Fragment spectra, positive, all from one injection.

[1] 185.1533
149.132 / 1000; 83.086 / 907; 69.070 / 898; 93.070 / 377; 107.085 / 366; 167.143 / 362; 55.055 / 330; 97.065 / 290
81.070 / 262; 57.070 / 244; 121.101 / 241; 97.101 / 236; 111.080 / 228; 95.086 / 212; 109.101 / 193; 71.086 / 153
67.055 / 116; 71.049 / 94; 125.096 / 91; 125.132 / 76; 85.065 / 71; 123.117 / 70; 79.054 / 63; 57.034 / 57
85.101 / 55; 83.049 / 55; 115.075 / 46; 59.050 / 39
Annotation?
Likely delta-Undecalactone, CCCCCCC1CCCC(=O)O1 or a close isomer (C11H20O2, [M+H]+). RT = 350 s.
Candidates, with the chance of each: delta-Undecalactone, CCCCCCC1CCCC(=O)O1 as [M+H]+, p=0.24; 11-hydroxyundecanoic acid, O=C(O)CCCCCCCCCCO as [M+H-H2O]+, p=0.06; CCCCCCC1(C)CCC(=O)O1 as [M+H]+, p=0.04; other, p=0.66
Peak formulas, by exact mass: m/z 55.055 C4H7+ loss of C7H14O2; m/z 57.034 C3H5O+ loss of C8H16O; m/z 57.070 C4H9+ loss of C7H12O2; m/z 67.055 C5H7+ loss of C6H14O2; m/z 69.070 C5H9+ loss of C6H12O2; m/z 71.049 C4H7O+ loss of C7H14O; m/z 71.086 C5H11+ loss of C6H10O2; m/z 79.054 C6H7+ loss of C5H14O2; m/z 81.070 C6H9+ loss of C5H12O2; m/z 83.049 C5H7O+ loss of C6H14O; m/z 83.086 C6H11+ loss of C5H10O2; m/z 85.065 C5H9O+ loss of C6H12O; m/z 85.101 C6H13+ loss of C5H8O2; m/z 93.070 C7H9+ loss of C4H12O2; m/z 95.086 C7H11+ loss of C4H10O2; m/z 97.065 C6H9O+ loss of C5H12O; m/z 97.101 C7H13+ loss of C4H8O2; m/z 107.085 C8H11+ loss of C3H10O2; m/z 109.101 C8H13+ loss of C3H8O2; m/z 111.080 C7H11O+ loss of C4H10O; m/z 115.075 C6H11O2+ loss of C5H10; m/z 121.101 C9H13+ loss of C2H8O2; m/z 123.117 C9H15+ loss of C2H6O2; m/z 125.096 C8H13O+ loss of C3H8O; m/z 125.132 C9H17+ loss of C2H4O2; m/z 149.132 C11H17+ loss of 2 H2O; m/z 167.143 C11H19O+ loss of H2O

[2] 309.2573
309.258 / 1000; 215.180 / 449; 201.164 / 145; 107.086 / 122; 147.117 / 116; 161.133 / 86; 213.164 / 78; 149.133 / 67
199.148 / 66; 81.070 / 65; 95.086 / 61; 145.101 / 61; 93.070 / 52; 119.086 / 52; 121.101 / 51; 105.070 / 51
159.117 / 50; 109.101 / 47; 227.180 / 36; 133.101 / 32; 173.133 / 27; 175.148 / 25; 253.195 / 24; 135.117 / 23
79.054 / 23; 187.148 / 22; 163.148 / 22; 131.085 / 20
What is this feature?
Ion formula probably C23H33+. RT = 355 s.
Peak formulas, by exact mass: m/z 79.054 C6H7+; m/z 81.070 C6H9+; m/z 93.070 C7H9+; m/z 95.086 C7H11+; m/z 105.070 C8H9+; m/z 107.086 C8H11+; m/z 109.101 C8H13+; m/z 119.086 C9H11+ loss of C14H22; m/z 121.101 C9H13+ loss of C14H20; m/z 131.085 C10H11+ loss of C13H22; m/z 133.101 C10H13+ loss of C13H20; m/z 135.117 C10H15+ loss of C13H18; m/z 145.101 C11H13+ loss of C12H20; m/z 147.117 C11H15+ loss of C12H18; m/z 149.133 C11H17+ loss of C12H16; m/z 159.117 C12H15+ loss of C11H18; m/z 161.133 C12H17+ loss of C11H16; m/z 163.148 C12H19+ loss of C11H14; m/z 173.133 C13H17+ loss of C10H16; m/z 175.148 C13H19+ loss of C10H14; m/z 187.148 C14H19+ loss of C9H14; m/z 199.148 C15H19+ loss of C8H14; m/z 201.164 C15H21+ loss of C8H12; m/z 213.164 C16H21+ loss of C7H12; m/z 215.180 C16H23+ loss of C7H10; m/z 227.180 C17H23+ loss of C6H10; m/z 253.195 C19H25+ loss of C4H8; m/z 309.258 precursor

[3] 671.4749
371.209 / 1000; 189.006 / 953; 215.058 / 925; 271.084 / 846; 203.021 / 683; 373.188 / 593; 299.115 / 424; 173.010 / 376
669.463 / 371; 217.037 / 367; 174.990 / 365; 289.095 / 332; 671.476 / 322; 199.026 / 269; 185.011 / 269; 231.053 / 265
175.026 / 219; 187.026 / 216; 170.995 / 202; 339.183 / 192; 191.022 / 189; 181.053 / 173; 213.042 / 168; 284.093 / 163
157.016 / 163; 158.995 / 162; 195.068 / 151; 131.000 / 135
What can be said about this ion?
Tentative formulas, best first: C36H68N2O7P+ (100% of fragment height). RT = 351 s

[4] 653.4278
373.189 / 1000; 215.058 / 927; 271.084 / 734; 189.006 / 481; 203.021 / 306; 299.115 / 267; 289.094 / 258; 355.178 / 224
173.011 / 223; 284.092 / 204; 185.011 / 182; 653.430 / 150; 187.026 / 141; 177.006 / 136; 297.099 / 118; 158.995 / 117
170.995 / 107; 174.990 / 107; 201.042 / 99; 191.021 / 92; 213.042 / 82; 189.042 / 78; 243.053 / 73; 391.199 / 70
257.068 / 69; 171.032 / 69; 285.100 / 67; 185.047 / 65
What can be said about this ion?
Tentative formulas, best first: C35H62N2O7P+ (100% of fragment height). RT = 358 s

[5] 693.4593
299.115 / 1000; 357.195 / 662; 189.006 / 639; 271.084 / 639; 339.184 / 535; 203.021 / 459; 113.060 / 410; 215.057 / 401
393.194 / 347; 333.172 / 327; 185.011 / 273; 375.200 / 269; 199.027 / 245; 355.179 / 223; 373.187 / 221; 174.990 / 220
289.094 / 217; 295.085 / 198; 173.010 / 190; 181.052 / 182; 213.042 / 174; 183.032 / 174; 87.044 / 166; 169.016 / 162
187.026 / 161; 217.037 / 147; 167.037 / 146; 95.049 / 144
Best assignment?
Small ions: 113.060 C6H9O2+, 95.049 C6H7O+, 87.044 C4H7O2+. RT = 353 s

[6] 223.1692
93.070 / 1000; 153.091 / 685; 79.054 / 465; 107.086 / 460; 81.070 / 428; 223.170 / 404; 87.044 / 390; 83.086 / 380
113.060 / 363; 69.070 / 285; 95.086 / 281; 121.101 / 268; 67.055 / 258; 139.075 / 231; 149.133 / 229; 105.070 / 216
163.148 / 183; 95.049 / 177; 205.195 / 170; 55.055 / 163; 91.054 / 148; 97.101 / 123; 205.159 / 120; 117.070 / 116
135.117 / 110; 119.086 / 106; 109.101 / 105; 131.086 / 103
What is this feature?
A weak lead: FA 14:3, C14H22O2, [M+H]+. RT = 353 s.
Peak formulas, by exact mass: m/z 55.055 C4H7+ loss of C10H16O2; m/z 67.055 C5H7+ loss of C9H16O2; m/z 69.070 C5H9+ loss of C9H14O2; m/z 79.054 C6H7+ loss of C8H16O2; m/z 81.070 C6H9+ loss of C8H14O2; m/z 83.086 C6H11+ loss of C8H12O2; m/z 87.044 C4H7O2+ loss of C10H16; m/z 91.054 C7H7+ loss of C7H16O2; m/z 93.070 C7H9+ loss of C7H14O2; m/z 95.049 C6H7O+ loss of C8H16O; m/z 95.086 C7H11+ loss of C7H12O2; m/z 97.101 C7H13+ loss of C7H10O2; m/z 105.070 C8H9+ loss of C6H14O2; m/z 107.086 C8H11+ loss of C6H12O2; m/z 109.101 C8H13+ loss of C6H10O2; m/z 113.060 C6H9O2+ loss of C8H14; m/z 117.070 C9H9+ loss of C5H14O2; m/z 119.086 C9H11+ loss of C5H12O2; m/z 121.101 C9H13+ loss of C5H10O2; m/z 135.117 C10H15+ loss of C4H8O2; m/z 139.075 C8H11O2+ loss of C6H12; m/z 149.133 C11H17+ loss of C3H6O2; m/z 153.091 C9H13O2+ loss of C5H10; m/z 163.148 C12H19+ loss of C2H4O2; m/z 205.159 C14H21O+ loss of H2O; m/z 223.170 precursor

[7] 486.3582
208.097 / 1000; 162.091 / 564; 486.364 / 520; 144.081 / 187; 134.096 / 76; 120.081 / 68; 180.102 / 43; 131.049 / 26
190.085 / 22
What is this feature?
Tentative formulas, best first: C30H48NO4+ (89% of fragment height). Under C30H48NO4+: fragment formulas: 208.097 C11H14NO3+, 180.102 C10H14NO2+, 162.091 C10H12NO+, 144.081 C10H10N+, 134.096 C9H12N+, 120.081 C8H10N+. RT = 354 s

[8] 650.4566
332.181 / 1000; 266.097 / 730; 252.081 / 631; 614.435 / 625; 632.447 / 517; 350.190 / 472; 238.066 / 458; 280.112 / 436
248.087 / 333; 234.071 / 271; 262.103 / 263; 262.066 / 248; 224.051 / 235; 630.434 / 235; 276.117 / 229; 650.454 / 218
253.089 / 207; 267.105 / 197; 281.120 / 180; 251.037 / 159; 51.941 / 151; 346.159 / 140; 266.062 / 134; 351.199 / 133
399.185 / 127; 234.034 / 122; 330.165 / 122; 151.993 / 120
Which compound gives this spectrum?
Mass differences fit H2O to 632.447, 2 H2O to 614.435. RT = 351 s

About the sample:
Organism or sample type: Homo sapiens
Mass spectrometer: Q Exactive
Sample: material: feces; clinical group: rheumatoid arthritis; time: 14 days before diet; treatment: Rox diet
Project: Pilot Data - Human Rheumatoid arthritis
Accession: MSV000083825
